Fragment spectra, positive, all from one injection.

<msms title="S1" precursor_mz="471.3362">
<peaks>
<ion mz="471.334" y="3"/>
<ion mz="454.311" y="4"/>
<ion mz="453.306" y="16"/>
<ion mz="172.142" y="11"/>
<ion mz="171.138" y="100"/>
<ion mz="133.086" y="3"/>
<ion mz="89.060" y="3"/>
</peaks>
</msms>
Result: Low-mass fragments fit 171.138 C10H19O2+. Ranked ion formulas (unconfirmed): C24H47N4O3S+, score 0.33. Retention 292 s.

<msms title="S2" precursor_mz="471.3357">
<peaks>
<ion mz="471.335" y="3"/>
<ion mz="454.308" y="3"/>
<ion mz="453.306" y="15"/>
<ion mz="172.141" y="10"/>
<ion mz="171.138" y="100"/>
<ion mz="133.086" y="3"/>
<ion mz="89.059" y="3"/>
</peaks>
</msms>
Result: Low-mass fragments fit 171.138 C10H19O2+. Ranked ion formulas (unconfirmed): C24H47N4O3S+, score 0.22. Retention 291 s.

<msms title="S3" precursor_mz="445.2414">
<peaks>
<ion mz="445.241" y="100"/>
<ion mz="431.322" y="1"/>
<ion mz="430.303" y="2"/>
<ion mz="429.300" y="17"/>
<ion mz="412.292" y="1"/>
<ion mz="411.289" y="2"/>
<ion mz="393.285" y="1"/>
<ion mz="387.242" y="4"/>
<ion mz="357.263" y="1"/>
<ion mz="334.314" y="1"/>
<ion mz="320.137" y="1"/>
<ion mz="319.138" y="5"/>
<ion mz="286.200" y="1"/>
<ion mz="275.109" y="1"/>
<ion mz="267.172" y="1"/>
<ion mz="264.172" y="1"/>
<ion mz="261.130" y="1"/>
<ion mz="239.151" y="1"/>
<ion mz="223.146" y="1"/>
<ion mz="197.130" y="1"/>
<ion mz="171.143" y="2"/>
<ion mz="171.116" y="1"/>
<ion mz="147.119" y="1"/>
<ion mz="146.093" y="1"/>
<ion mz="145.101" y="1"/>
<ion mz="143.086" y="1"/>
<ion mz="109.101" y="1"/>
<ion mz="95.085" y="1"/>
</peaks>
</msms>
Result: The ion is C20H38NaO9+. A better scan would help confirm this. Retention 294 s.

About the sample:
Source: Homo sapiens
MS platform: maXis impact HD
Study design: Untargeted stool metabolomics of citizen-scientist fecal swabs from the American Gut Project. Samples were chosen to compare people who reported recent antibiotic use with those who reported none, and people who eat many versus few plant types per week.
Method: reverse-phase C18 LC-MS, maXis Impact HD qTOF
Extract: 90% ethanol-water
Material: stool (fecal swab)
Data set: American Gut Phase 1 - Metabolomics
Keywords: human, stool, fecal, metabolome
